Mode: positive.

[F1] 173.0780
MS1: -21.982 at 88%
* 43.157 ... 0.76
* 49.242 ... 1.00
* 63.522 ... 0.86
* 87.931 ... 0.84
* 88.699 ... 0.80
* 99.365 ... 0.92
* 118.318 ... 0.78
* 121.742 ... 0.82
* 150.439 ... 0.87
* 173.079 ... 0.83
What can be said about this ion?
Ion formula probably C6H14NaO4+. Another ion of the same compound would help confirm this. Some main peaks are unassigned, so the spectrum may be mixed. Observed at 571 s. Energy setting: 50.

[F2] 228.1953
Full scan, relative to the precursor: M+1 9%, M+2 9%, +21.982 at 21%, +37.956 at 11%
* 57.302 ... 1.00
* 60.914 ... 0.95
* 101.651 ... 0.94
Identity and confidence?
Composition C13H26NO2+; not identified further. This scan alone may not settle the call. Some main peaks are unassigned, so the spectrum may be mixed. Observed at 571 s. Energy setting: 50.

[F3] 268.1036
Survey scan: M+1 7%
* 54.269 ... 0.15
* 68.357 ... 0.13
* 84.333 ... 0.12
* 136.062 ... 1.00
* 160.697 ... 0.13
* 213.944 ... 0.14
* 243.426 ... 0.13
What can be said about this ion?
Composition C10H14N5O4+; not identified further. Observed at 571 s. Energy setting: 50.

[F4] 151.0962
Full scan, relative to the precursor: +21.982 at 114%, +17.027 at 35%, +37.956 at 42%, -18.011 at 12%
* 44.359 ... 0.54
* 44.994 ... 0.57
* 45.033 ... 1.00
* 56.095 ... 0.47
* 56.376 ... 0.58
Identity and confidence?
Composition C6H15O4+; not identified further. This scan alone may not settle the call. Some main peaks are unassigned, so the spectrum may be mixed. Observed at 571 s. Energy setting: 50.

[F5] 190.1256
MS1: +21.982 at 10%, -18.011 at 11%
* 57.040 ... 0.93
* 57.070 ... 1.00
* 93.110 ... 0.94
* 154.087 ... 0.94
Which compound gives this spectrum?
Composition C9H20NOS+; not identified further. Some main peaks are unassigned, so the spectrum may be mixed. Observed at 571 s. Energy setting: 50.

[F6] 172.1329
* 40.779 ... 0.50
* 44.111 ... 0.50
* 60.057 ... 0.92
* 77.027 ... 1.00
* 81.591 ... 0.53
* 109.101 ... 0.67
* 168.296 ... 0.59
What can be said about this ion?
Composition C9H18NO2+; not identified further. The spectrum may be mixed. Observed at 572 s. Energy setting: 50.

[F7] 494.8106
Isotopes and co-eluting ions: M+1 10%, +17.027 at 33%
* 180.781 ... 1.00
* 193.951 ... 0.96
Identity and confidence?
Likely inorganic or metal-containing ion. This scan alone may not settle the call. Observed at 572 s. Energy setting: 50.

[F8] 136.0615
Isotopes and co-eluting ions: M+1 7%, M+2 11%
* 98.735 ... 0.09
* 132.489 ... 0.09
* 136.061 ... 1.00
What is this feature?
Composition C5H6N5+; not identified further. This scan alone may not settle the call. Observed at 572 s. Energy setting: 50.

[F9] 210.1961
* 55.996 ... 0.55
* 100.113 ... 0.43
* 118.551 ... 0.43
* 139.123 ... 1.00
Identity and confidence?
Ion formula probably C12H24N3+. Observed at 572 s. Energy setting: 50.

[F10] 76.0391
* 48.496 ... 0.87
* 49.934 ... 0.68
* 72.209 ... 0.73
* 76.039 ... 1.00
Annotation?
Ion formula probably C2H6NO2+. This scan alone may not settle the call. Some main peaks are unassigned, so the spectrum may be mixed. Observed at 572 s. Energy setting: 50.

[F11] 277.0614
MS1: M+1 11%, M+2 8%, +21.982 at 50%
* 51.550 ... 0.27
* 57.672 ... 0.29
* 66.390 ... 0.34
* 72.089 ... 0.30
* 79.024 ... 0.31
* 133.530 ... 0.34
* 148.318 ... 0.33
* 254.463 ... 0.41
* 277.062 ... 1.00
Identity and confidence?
Composition C8H18KN2O4S+; not identified further. Another ion of the same compound would help confirm this. Some main peaks are unassigned, so the spectrum may be mixed. Observed at 572 s. Energy setting: 50.

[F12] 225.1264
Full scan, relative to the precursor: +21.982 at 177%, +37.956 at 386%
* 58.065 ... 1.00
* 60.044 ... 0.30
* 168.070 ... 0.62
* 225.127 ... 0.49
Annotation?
Fragment formulas: 60.044 C2H6NO+, 58.065 C3H8N+. Ion formula probably C8H21N2O3S+. Observed at 573 s. Energy setting: 50.

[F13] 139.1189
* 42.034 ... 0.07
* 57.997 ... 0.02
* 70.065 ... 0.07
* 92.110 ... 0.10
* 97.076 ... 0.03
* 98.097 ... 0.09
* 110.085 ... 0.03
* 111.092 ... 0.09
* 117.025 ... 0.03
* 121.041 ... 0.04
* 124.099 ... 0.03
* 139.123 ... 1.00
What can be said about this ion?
Possibly a dimer of the ion at 70.065. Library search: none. No formula scored well. The spectrum may be mixed. Observed at 573 s. Energy setting: 50.

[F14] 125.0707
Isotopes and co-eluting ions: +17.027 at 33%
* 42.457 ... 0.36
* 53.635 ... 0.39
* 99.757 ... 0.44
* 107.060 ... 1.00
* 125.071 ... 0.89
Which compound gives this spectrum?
Composition C6H9N2O+; not identified further. This scan alone may not settle the call. Observed at 573 s. Energy setting: 50.

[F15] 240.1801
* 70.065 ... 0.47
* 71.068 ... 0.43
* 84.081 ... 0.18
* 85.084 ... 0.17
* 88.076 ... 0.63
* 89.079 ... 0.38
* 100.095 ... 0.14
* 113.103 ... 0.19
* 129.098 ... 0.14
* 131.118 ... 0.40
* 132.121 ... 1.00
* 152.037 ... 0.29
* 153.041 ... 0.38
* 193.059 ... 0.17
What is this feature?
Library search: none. No formula scored well. Small ions: 131.118 C6H15N2O+. The spectrum may be mixed. Observed at 573 s. Energy setting: 50.

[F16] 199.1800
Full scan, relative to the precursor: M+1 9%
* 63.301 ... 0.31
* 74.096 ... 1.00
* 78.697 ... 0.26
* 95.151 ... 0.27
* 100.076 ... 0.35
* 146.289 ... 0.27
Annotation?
Peaks explained: 100.076 C5H10NO+, 74.096 C4H12N+. Likely formula C11H22N2O ([M+H]+, ion C11H23N2O+). Class: Organic carbonic acids and derivatives. Observed at 573 s. Energy setting: 50.
Chance of each structure for C11H22N2O [M+H]+: 0.22 3-cyclohexyl-1,1-diethylurea, CCN(CC)C(=O)NC1CCCCC1; 0.78 none of these

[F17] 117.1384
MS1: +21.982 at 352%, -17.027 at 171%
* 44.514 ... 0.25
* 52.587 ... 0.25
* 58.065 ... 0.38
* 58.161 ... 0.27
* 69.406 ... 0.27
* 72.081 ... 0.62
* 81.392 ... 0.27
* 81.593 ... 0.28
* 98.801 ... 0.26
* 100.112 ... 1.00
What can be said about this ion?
Main product ions: 100.112 C6H14N+, 72.081 C4H10N+, 58.065 C3H8N+. Likely formula C6H16N2 ([M+H]+, ion C6H17N2+). Class: Organonitrogen compounds. Observed at 573 s. Energy setting: 50.

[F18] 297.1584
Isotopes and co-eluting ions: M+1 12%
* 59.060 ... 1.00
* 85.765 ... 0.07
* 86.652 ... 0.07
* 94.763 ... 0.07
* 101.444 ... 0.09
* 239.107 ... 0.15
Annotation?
Ion formula probably C18H21N2O2+. This scan alone may not settle the call. Observed at 574 s. Energy setting: 50.

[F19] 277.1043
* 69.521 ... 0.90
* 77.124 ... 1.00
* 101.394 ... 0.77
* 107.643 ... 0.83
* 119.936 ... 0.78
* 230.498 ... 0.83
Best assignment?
Ion formula probably C10H22KO6+. Another ion of the same compound would help confirm this. The spectrum may be mixed. Observed at 574 s. Energy setting: 50.

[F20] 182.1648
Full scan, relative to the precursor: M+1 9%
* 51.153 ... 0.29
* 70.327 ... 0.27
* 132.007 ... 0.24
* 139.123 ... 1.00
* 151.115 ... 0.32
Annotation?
Likely formula C10H19N3 ([M+H]+, ion C10H20N3+). Some main peaks are unassigned, so the spectrum may be mixed. Observed at 574 s. Energy setting: 50.

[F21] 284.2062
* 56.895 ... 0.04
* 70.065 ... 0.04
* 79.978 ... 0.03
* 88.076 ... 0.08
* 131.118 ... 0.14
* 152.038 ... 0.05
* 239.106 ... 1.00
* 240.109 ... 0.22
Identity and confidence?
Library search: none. No formula scored well. Small ions: 131.118 C6H15N2O+, 88.076 C4H10NO+. The spectrum may be mixed. Observed at 574 s. Energy setting: 50.

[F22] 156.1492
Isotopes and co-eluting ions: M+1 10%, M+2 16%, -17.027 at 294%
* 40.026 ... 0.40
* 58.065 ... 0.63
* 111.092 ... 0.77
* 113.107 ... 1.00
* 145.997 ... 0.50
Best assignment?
Fragment formulas: 113.107 C6H13N2+, 111.092 C6H11N2+, 58.065 C3H8N+. Likely formula C8H17N3 ([M+H]+, ion C8H18N3+). Observed at 574 s. Energy setting: 50.
Chance of each structure for C8H17N3 [M+H]+: 0.47 1-Ethyl-3-(3-dimethylaminopropyl)carbodiimide, CCN=C=NCCCN(C)C; 0.04 2-(1,4-diazabicyclo[2.2.2]octan-2-yl)ethanamine, NCCC1CN2CCN1CC2; 0.04 1,4-dimethyl-3-propyl-5,6-dihydro-1,2,4-triazine, CCCC1=NN(C)CCN1C; 0.45 none of these

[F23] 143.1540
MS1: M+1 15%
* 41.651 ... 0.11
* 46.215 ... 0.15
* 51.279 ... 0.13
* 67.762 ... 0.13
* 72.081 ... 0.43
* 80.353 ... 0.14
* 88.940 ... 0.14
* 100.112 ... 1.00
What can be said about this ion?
Main product ions: 100.112 C6H14N+, 72.081 C4H10N+. Likely formula C8H18N2 ([M+H]+, ion C8H19N2+). Observed at 574 s. Energy setting: 50.

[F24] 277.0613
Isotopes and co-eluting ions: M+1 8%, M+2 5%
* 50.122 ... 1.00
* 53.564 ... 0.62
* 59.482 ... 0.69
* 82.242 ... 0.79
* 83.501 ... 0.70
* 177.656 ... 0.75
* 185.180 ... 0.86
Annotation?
Composition C8H18KN2O4S+; not identified further. Another ion of the same compound would help confirm this. Some main peaks are unassigned, so the spectrum may be mixed. Observed at 575 s. Energy setting: 50.

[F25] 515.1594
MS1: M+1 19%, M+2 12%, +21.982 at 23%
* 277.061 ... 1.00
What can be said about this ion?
Composition C16H36KN4O8S2+; not identified further. Another ion of the same compound would help confirm this. Observed at 575 s. Energy setting: 50.

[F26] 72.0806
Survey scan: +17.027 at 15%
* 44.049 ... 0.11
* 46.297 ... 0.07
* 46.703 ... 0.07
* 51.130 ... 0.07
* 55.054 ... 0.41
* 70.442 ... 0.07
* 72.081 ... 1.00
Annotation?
Peaks explained: 55.054 C4H7+, 44.049 C2H6N+. Likely formula C4H9N ([M+H]+, ion C4H10N+). Observed at 575 s. Energy setting: 50.
Chance of each structure: 0.22 Pyrrolidine, C1CCNC1 as [M+H]+; 0.03 1-aminobutan-2-ol, CCC(O)CN as [M+H-H2O]+; 0.75 none of these

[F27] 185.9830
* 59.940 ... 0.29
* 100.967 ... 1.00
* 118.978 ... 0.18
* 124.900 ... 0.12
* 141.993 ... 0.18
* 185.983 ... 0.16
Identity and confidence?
Likely inorganic or metal-containing ion. Observed at 576 s. Energy setting: 50.

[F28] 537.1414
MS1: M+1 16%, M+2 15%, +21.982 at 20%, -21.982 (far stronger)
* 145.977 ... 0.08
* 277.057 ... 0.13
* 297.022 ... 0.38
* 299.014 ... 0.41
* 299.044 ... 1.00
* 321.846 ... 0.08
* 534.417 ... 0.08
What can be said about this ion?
Ion formula probably C16H35KN4NaO8S2+. Another ion of the same compound would help confirm this. Observed at 576 s. Energy setting: 50.

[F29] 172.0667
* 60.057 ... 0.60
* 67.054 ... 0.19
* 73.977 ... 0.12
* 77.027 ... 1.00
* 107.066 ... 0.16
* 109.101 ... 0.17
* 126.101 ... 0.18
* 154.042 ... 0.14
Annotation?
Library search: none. No formula scored well. Small ions: 109.101 C8H13+. Observed at 576 s. Energy setting: 50.

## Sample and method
Species: Homo sapiens (uninfected)
Acquired on: Thermo Orbitrap Exploris 240
Health: uninfected
Time: 12 h
Material: red blood cells
Treatment: vehicle (DMSO)
Sample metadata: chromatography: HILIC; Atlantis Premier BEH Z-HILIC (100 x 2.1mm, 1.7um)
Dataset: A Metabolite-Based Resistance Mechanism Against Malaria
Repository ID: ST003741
